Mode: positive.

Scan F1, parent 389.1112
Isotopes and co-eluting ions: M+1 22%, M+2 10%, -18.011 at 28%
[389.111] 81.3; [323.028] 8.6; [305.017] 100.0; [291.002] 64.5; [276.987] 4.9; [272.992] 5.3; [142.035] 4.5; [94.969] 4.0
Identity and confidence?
Likely metal adduct ion. tR 252 s. Collision energy 21.

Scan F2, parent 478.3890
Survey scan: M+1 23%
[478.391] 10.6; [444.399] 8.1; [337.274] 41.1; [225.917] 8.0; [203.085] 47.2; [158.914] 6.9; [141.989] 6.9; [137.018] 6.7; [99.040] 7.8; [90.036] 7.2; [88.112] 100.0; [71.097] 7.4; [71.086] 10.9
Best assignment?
Best ion formula, uncertain: C29H52NO4+. tR 256 s. Collision energy 21.
Peak formulas, by exact mass: 71.086 C5H11+ | 88.112 C5H14N+ | 337.274 C21H37O3+ | 478.391 precursor

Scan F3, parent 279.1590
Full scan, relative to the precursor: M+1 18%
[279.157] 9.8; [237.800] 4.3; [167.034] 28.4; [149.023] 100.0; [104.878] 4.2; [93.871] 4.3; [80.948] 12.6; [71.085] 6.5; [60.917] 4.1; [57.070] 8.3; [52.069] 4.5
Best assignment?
[M+H]+ of C16H22O4; best candidate, uncertain: MEHP, CCCCC(CC)COC(=O)c1ccccc1C(=O)O. Likely class: Benzene and substituted derivatives. tR 252 s. Collision energy 21.
Peak formulas, by exact mass: 57.070 C4H9+ | 71.085 C5H11+ | 149.023 C8H5O3+ | 167.034 C8H7O4+ | 279.157 precursor
Candidates for C16H22O4 [M+H]+, with the chance of each: MEHP, CCCCC(CC)COC(=O)c1ccccc1C(=O)O (65%) | Octyl hydrogen phthalate, CCCCCCCCOC(=O)c1ccccc1C(=O)O (4%) | not listed (31%)

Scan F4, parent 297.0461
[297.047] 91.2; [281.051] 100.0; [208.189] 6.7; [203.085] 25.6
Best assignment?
Likely siloxane background ion. The spectrum may be mixed. tR 253 s. Collision energy 21.

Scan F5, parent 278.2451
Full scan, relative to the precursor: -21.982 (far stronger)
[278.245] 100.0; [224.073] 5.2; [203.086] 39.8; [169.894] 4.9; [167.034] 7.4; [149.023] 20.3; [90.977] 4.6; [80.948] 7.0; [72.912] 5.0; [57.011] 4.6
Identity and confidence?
Best ion formula, uncertain: C16H33NNaO+. This ion alone may not settle the call. tR 254 s. Collision energy 21.

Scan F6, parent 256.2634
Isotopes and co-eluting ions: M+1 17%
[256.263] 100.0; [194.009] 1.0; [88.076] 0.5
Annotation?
Composition C16H34NO+; not identified further. A better scan would help confirm this. tR 255 s. Collision energy 21.

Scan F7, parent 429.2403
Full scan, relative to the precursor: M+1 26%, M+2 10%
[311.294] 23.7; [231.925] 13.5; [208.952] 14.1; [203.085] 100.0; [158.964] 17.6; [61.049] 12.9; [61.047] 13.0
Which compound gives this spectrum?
Likely siloxane background ion. A better scan would help confirm this. tR 256 s. Collision energy 21.

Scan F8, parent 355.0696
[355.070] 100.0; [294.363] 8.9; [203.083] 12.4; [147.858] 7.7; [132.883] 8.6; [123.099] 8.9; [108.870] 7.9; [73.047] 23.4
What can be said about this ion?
Likely siloxane background ion. A better scan would help confirm this. tR 253 s. Collision energy 21.

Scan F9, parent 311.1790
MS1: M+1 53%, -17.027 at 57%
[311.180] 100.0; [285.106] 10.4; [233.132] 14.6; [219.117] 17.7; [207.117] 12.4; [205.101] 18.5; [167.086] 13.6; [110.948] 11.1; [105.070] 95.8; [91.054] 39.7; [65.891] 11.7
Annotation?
Formula candidates: C24H23+ 0.88. Assuming C24H23+: main product ions: 233.132 C18H17+, 219.117 C17H15+, 207.117 C16H15+, 205.101 C16H13+, 167.086 C13H11+, 105.070 C8H9+, 91.054 C7H7+. Precursor loses C6H6 to 233.132. tR 258 s. Collision energy 21.

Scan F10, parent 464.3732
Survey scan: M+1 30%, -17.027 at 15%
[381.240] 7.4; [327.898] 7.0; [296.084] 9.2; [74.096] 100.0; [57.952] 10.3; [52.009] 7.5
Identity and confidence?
Best ion formula, uncertain: C28H50NO4+. tR 252 s. Collision energy 21.
Peak formulas, by exact mass: 74.096 C4H12N+

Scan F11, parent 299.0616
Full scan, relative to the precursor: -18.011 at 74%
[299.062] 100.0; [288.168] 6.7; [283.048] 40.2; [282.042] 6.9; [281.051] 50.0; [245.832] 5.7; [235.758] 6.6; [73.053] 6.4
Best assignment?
Best ion formula, uncertain: C20H12OP+. Possibly formed in the source. tR 257 s. Collision energy 21.

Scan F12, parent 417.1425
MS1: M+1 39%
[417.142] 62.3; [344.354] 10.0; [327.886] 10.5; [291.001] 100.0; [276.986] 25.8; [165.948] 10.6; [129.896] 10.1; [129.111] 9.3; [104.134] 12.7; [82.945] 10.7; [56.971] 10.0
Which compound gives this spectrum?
Formula candidates: C17H26N2O8P+ 0.09. tR 254 s. Collision energy 21.

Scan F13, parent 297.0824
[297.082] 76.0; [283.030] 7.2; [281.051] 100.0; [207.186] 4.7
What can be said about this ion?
Likely siloxane background ion. A better scan would help confirm this. tR 257 s. Collision energy 21.

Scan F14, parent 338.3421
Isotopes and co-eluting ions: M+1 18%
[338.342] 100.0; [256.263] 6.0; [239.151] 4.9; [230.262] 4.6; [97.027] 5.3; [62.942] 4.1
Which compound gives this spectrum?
Composition C22H44NO+; not identified further. A better scan would help confirm this. tR 253 s. Collision energy 21.

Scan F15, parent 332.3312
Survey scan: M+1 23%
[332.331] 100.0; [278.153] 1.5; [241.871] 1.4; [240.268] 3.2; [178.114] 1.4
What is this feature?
[M]+ of C23H42N; probably Benzyl-dimethyl-tetradecylammonium, CCCCCCCCCCCCCC[N+](C)(C)Cc1ccccc1 or a near isomer. tR 255 s. Collision energy 21.

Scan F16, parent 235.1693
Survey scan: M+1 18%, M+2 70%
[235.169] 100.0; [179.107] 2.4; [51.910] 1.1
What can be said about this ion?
C15H23O2+; most likely C15H22O2 as [M+H]+. No structure assigned. A better scan would help confirm this. tR 256 s. Collision energy 21.
Peak formulas, by exact mass: 179.107 C11H15O2+ loss of C4H8 | 235.169 precursor
Candidates for C15H22O2 [M+H]+, with the chance of each: 3,5-Ditert-butyl-4-hydroxybenzaldehyde, CC(C)(C)c1cc(C=O)cc(C(C)(C)C)c1O (32%) | 3,5-Di-tert-butylsalicylaldehyde, CC(C)(C)c1cc(C=O)c(O)c(C(C)(C)C)c1 (9%) | not listed (59%)

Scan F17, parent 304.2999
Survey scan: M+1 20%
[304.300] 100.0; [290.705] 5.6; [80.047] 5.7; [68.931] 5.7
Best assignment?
Best ion formula, uncertain: C21H38N+. tR 254 s. Collision energy 21.

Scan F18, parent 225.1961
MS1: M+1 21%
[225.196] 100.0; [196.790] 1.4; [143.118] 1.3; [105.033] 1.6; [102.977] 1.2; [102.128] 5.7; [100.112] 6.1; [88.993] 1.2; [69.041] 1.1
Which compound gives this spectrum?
[M+H]+ of C13H24N2O, probably Dicyclohexylurea, O=C(NC1CCCCC1)NC1CCCCC1. Likely class: Organic carbonic acids and derivatives. tR 258 s. Collision energy 21.
Peak formulas, by exact mass: 100.112 C6H14N+ | 102.128 C6H16N+ | 105.033 C7H5O+ | 143.118 C7H15N2O+ loss of C6H10 | 225.196 precursor
Candidates for C13H24N2O [M+H]+, with the chance of each: Dicyclohexylurea, O=C(NC1CCCCC1)NC1CCCCC1 (88%) | not listed (12%)

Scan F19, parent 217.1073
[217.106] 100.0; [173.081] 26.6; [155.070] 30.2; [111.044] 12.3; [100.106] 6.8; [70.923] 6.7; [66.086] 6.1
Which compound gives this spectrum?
Best ion formula, uncertain: C10H17O5+. A better scan would help confirm this. tR 254 s. Collision energy 21.
Peak formulas, by exact mass: 111.044 C6H7O2+ | 155.070 C8H11O3+ loss of C2H6O2 | 173.081 C8H13O4+ loss of C2H4O | 217.106 precursor
Candidates for C10H16O5 [M+H]+, with the chance of each: Lactone G (AA-DEG), O=C1CCCCC(=O)OCCOCCO1 (10%) | CC1OC2OC(C)C3OC(C)OC3C2O1 (4%) | not listed (86%)

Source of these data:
Source: Homo sapiens; human cytomegalovirus
Acquired on: Thermo Orbitrap Exploris 240
Dose: 100 ug/mL
Method: positive mode, reversed phase C18
Strain: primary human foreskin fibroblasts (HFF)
Time: 72 hours post infection
Treatment: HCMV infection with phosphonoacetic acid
Material: cultured primary fibroblast cells
Project: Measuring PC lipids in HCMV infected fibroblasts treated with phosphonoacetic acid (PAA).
